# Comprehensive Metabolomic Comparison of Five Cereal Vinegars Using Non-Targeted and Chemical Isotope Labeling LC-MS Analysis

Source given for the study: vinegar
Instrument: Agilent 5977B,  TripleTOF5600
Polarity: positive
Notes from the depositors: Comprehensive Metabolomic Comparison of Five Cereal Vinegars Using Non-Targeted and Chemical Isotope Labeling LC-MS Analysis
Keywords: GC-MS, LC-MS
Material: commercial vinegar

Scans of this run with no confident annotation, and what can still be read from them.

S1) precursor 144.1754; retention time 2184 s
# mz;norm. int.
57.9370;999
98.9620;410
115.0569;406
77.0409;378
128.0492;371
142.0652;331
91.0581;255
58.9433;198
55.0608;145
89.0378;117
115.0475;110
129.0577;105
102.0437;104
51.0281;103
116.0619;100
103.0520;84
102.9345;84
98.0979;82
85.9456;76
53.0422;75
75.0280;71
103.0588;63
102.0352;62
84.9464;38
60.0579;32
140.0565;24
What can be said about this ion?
Not annotated.

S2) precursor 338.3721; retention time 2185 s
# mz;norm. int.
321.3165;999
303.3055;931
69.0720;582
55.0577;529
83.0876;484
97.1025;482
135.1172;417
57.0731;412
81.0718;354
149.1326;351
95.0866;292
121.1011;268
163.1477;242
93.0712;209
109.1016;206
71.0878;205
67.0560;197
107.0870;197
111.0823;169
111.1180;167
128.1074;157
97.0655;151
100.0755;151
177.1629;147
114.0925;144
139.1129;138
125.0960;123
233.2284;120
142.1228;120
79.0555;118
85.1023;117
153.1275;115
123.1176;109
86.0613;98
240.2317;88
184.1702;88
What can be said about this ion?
Small ions: 135.1172 C10H15+, 123.1176 C9H15+, 121.1011 C9H13+, 114.0925 C6H12NO+, 111.1180 C8H15+, 109.1016 C8H13+, 107.0870 C8H11+, 97.1025 C7H13+, 97.0655 C6H9O+, 95.0866 C7H11+, 93.0712 C7H9+, 86.0613 C4H8NO+, 85.1023 C6H13+, 79.0555 C6H7+.

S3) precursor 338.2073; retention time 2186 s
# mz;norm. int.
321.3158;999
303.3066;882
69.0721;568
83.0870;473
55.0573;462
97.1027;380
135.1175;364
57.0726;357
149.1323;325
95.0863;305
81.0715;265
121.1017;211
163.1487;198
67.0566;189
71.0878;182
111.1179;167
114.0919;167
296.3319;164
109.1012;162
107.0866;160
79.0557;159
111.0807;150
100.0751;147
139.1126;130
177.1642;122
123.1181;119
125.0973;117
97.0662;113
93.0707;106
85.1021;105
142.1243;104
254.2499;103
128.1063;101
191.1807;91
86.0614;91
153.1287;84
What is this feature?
Small ions: 163.1487 C12H19+, 153.1287 C10H17O+, 149.1323 C11H17+, 139.1126 C9H15O+, 135.1175 C10H15+, 125.0973 C8H13O+, 123.1181 C9H15+, 121.1017 C9H13+, 111.1179 C8H15+, 109.1012 C8H13+, 107.0866 C8H11+, 97.0662 C6H9O+, 95.0863 C7H11+, 93.0707 C7H9+, 86.0614 C4H8NO+, 85.1021 C6H13+.

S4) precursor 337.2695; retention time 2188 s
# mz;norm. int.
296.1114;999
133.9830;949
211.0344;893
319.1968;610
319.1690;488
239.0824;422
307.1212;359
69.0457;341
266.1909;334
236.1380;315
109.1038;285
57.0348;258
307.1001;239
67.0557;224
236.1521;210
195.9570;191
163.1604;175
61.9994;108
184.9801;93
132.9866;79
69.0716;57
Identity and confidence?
Small ions: 69.0457 C3H5N2+, 57.0348 C3H5O+.

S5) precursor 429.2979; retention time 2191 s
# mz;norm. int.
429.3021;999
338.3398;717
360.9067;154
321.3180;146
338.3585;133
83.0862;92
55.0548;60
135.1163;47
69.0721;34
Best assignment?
Small ions: 83.0862 C6H11+, 55.0548 C4H7+.

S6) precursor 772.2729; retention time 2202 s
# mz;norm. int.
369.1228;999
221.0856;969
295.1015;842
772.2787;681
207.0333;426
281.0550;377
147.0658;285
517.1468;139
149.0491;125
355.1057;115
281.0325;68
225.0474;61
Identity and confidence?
Reads as siloxane background ion.

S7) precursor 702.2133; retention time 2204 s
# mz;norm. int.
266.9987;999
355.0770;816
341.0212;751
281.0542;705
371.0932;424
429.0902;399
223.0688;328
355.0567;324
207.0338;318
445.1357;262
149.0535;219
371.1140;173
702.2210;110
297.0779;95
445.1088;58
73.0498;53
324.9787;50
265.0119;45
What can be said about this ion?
Reads as siloxane background ion.

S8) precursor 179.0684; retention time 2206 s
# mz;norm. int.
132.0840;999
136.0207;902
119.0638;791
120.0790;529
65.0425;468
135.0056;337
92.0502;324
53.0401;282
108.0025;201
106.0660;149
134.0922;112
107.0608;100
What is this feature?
Small ions: 106.0660 C7H8N+.

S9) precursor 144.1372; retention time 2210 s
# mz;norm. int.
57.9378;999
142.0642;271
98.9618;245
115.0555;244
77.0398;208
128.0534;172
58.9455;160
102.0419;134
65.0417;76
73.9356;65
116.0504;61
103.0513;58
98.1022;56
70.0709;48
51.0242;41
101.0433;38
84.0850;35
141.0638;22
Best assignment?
Best ion formula, uncertain: C8H18NO+. Some main peaks are unassigned, so the spectrum may be mixed.

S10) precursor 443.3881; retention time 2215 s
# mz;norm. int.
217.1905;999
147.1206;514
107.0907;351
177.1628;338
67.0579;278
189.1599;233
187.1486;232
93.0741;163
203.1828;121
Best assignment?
Best ion formula, uncertain: C30H51O2+.

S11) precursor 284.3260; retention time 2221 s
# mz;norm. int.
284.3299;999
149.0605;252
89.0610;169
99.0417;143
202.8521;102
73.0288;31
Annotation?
Small ions: 73.0288 C3H5O2+.

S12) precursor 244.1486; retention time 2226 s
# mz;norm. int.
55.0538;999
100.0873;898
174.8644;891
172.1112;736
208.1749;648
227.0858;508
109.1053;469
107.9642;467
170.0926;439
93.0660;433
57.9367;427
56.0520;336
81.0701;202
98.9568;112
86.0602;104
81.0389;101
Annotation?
Small ions: 86.0602 C4H8NO+, 81.0701 C6H9+, 55.0538 C4H7+.

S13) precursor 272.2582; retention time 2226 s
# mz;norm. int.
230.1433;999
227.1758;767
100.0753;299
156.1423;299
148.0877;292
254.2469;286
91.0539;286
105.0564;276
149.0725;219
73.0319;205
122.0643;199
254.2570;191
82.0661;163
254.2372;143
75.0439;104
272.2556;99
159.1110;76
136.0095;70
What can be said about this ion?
C16H34NO2+; most likely C16H33NO2 as [M+H]+. No structure assigned.

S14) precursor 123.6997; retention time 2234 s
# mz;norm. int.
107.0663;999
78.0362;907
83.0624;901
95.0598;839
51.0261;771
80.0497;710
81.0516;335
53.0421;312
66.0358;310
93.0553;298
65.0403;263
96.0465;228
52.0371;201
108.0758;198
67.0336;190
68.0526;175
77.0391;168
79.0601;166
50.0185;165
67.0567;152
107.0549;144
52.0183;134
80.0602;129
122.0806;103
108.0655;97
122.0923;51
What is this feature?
No confident match or formula.

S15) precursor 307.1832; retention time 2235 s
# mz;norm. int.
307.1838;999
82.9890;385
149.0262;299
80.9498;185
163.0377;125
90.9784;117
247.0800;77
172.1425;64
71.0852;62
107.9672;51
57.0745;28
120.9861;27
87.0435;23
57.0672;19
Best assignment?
Small ions: 87.0435 C4H7O2+, 71.0852 C5H11+.
